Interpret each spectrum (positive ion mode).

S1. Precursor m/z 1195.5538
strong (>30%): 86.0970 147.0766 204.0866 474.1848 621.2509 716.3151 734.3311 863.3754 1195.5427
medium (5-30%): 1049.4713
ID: Low-mass fragments fit 147.0766 C5H11N2O3+, 86.0970 C5H12N+. Retention 434 s.

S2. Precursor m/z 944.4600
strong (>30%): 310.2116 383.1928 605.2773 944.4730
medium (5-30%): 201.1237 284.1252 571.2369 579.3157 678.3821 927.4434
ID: Unassigned. Retention 430 s.

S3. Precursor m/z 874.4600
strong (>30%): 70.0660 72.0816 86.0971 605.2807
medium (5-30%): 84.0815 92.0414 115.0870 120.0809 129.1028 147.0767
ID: Low-mass fragments fit 147.0767 C5H11N2O3+, 129.1028 C6H13N2O+, 115.0870 C5H11N2O+, 86.0971 C5H12N+, 84.0815 C5H10N+, 72.0816 C4H10N+, 70.0660 C4H8N+. Retention 423 s.

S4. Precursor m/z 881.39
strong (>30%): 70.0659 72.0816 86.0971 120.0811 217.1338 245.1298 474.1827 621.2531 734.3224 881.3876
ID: Low-mass fragments fit 86.0971 C5H12N+, 72.0816 C4H10N+, 70.0659 C4H8N+. Retention 431 s.

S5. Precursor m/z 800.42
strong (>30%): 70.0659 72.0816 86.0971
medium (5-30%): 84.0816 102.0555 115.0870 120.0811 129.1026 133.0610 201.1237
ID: Low-mass fragments fit 129.1026 C6H13N2O+, 115.0870 C5H11N2O+, 102.0555 C4H8NO2+, 86.0971 C5H12N+, 84.0816 C5H10N+, 72.0816 C4H10N+, 70.0659 C4H8N+. Retention 428 s.

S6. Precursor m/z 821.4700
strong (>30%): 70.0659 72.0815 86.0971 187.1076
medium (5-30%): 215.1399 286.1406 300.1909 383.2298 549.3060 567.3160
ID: Low-mass fragments fit 86.0971 C5H12N+, 72.0815 C4H10N+, 70.0659 C4H8N+. Retention 425 s.

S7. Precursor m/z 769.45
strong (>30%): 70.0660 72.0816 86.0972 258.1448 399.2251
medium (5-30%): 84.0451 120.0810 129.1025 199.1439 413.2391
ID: Low-mass fragments fit 129.1025 C6H13N2O+, 86.0972 C5H12N+, 84.0451 C4H6NO+, 72.0816 C4H10N+, 70.0660 C4H8N+. Retention 424 s.

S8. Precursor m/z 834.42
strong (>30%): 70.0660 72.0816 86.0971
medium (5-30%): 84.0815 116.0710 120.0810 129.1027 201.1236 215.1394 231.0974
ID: Low-mass fragments fit 129.1027 C6H13N2O+, 116.0710 C5H10NO2+, 86.0971 C5H12N+, 84.0815 C5H10N+, 72.0816 C4H10N+, 70.0660 C4H8N+. Retention 423 s.

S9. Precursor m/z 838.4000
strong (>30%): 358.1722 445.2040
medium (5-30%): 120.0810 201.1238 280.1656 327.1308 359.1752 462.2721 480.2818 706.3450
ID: No confident match or formula. Retention 427 s.

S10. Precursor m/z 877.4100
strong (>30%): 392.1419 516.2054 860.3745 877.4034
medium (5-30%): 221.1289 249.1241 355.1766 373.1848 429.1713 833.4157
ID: No confident match or formula. Retention 425 s.

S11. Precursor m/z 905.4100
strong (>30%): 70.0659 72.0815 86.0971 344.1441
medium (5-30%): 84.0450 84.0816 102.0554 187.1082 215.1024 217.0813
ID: Low-mass fragments fit 102.0554 C4H8NO2+, 86.0971 C5H12N+, 84.0816 C5H10N+, 84.0450 C4H6NO+, 72.0815 C4H10N+, 70.0659 C4H8N+. Retention 424 s.

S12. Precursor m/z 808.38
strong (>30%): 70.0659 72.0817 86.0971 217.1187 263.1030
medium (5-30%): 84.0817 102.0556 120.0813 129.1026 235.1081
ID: Low-mass fragments fit 129.1026 C6H13N2O+, 102.0556 C4H8NO2+, 86.0971 C5H12N+, 84.0817 C5H10N+, 72.0817 C4H10N+, 70.0659 C4H8N+. Retention 424 s.

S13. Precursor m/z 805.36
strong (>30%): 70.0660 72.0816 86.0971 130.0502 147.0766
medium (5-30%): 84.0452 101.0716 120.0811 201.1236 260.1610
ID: Low-mass fragments fit 147.0766 C5H11N2O3+, 130.0502 C5H8NO3+, 101.0716 C4H9N2O+, 86.0971 C5H12N+, 84.0452 C4H6NO+, 72.0816 C4H10N+, 70.0660 C4H8N+. Retention 433 s.

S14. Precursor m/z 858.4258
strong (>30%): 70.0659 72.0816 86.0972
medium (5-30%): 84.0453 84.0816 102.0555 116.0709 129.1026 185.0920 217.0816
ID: Low-mass fragments fit 129.1026 C6H13N2O+, 116.0709 C5H10NO2+, 102.0555 C4H8NO2+, 86.0972 C5H12N+, 84.0816 C5H10N+, 84.0453 C4H6NO+, 72.0816 C4H10N+, 70.0659 C4H8N+. Retention 422 s.

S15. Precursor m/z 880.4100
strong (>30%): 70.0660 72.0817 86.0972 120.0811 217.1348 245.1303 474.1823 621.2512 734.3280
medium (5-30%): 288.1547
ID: Low-mass fragments fit 86.0972 C5H12N+, 72.0817 C4H10N+, 70.0660 C4H8N+. Retention 430 s.

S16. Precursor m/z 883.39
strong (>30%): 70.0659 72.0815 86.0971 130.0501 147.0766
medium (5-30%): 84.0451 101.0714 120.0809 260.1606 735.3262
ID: Low-mass fragments fit 147.0766 C5H11N2O3+, 130.0501 C5H8NO3+, 101.0714 C4H9N2O+, 86.0971 C5H12N+, 84.0451 C4H6NO+, 72.0815 C4H10N+, 70.0659 C4H8N+. Retention 432 s.

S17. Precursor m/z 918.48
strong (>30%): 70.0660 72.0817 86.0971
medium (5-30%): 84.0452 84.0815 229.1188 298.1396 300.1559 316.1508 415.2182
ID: Low-mass fragments fit 86.0971 C5H12N+, 84.0815 C5H10N+, 84.0452 C4H6NO+, 72.0817 C4H10N+, 70.0660 C4H8N+. Retention 432 s.

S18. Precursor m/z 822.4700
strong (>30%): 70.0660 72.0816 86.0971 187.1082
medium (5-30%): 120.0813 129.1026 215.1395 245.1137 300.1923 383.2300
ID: Low-mass fragments fit 129.1026 C6H13N2O+, 86.0971 C5H12N+, 72.0816 C4H10N+, 70.0660 C4H8N+. Retention 427 s.

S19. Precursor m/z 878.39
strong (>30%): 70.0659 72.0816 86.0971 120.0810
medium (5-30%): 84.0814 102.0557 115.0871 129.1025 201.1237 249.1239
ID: Low-mass fragments fit 129.1025 C6H13N2O+, 115.0871 C5H11N2O+, 102.0557 C4H8NO2+, 86.0971 C5H12N+, 84.0814 C5H10N+, 72.0816 C4H10N+, 70.0659 C4H8N+. Retention 433 s.

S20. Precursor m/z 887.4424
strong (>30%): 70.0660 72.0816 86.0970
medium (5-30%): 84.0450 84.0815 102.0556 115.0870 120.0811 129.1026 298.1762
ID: Low-mass fragments fit 129.1026 C6H13N2O+, 115.0870 C5H11N2O+, 102.0556 C4H8NO2+, 86.0970 C5H12N+, 84.0815 C5H10N+, 84.0450 C4H6NO+, 72.0816 C4H10N+, 70.0660 C4H8N+. Retention 434 s.

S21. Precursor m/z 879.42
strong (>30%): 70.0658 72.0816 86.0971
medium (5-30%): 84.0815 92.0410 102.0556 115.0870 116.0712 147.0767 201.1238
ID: Low-mass fragments fit 147.0767 C5H11N2O3+, 116.0712 C5H10NO2+, 115.0870 C5H11N2O+, 102.0556 C4H8NO2+, 86.0971 C5H12N+, 84.0815 C5H10N+, 72.0816 C4H10N+, 70.0658 C4H8N+. Retention 422 s.

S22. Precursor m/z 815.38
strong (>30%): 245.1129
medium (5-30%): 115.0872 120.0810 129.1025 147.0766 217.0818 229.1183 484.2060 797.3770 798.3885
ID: Low-mass fragments fit 147.0766 C5H11N2O3+, 129.1025 C6H13N2O+, 115.0872 C5H11N2O+. Retention 432 s.

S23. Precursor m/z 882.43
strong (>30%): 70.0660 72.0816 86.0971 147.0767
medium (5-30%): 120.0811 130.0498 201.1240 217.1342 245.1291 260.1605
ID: Low-mass fragments fit 147.0767 C5H11N2O3+, 130.0498 C5H8NO3+, 86.0971 C5H12N+, 72.0816 C4H10N+, 70.0660 C4H8N+. Retention 429 s.

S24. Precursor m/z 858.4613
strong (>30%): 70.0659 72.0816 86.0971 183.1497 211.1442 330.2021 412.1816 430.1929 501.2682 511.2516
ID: Low-mass fragments fit 86.0971 C5H12N+, 72.0816 C4H10N+, 70.0659 C4H8N+. Retention 431 s.

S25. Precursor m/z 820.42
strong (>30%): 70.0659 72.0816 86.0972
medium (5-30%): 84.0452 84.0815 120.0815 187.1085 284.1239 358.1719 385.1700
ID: Low-mass fragments fit 86.0972 C5H12N+, 84.0815 C5H10N+, 84.0452 C4H6NO+, 72.0816 C4H10N+, 70.0659 C4H8N+. Retention 430 s.

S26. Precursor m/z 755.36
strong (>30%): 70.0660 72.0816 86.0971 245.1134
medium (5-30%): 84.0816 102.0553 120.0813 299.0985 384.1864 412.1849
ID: Low-mass fragments fit 102.0553 C4H8NO2+, 86.0971 C5H12N+, 84.0816 C5H10N+, 72.0816 C4H10N+, 70.0660 C4H8N+. Retention 432 s.

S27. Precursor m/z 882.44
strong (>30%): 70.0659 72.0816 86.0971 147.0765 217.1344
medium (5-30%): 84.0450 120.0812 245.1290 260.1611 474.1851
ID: Low-mass fragments fit 147.0765 C5H11N2O3+, 86.0971 C5H12N+, 84.0450 C4H6NO+, 72.0816 C4H10N+, 70.0659 C4H8N+. Retention 422 s.

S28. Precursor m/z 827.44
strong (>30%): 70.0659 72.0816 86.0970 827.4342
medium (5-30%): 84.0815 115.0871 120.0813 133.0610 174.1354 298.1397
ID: Low-mass fragments fit 174.1354 C6H16N5O+, 115.0871 C5H11N2O+, 86.0970 C5H12N+, 84.0815 C5H10N+, 72.0816 C4H10N+, 70.0659 C4H8N+. Retention 425 s.

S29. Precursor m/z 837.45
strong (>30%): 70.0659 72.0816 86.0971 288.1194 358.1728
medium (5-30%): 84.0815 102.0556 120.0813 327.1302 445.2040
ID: Low-mass fragments fit 102.0556 C4H8NO2+, 86.0971 C5H12N+, 84.0815 C5H10N+, 72.0816 C4H10N+, 70.0659 C4H8N+. Retention 429 s.

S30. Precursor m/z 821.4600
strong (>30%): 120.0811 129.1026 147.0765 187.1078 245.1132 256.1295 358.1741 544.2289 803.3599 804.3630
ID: Low-mass fragments fit 147.0765 C5H11N2O3+, 129.1026 C6H13N2O+. Retention 431 s.

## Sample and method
Organism: Nostoc punctiforme
Acquired on: Q Exactive
Preparation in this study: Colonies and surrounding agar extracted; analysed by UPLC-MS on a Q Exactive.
Sample metadata: genotype: wild type; strain: ATCC 29133 (PCC 73102)
Data set: Nostoc punctiforme ATCC 29133
